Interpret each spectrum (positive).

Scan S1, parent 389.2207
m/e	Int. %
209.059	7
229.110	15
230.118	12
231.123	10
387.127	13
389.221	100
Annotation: Ion formula probably C23H30N2NaO2+. A better scan would help confirm this. It comes off at 5.3 min.

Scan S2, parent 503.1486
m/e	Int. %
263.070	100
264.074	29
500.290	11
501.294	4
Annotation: Ion formula probably C30H24NaO6+. It comes off at 5.3 min.

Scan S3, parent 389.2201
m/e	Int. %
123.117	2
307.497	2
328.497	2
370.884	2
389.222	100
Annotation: Ion formula probably C23H30N2NaO2+. A better scan would help confirm this. It comes off at 5.4 min.

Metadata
Sample origin: Mus musculus
Acquired on: impact
Preparation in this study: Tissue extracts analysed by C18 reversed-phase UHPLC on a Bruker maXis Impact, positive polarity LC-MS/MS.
Treatment: Trichomonas colonization
Method: C18 RP-UHPLC positive maXis Impact
Material: cervix
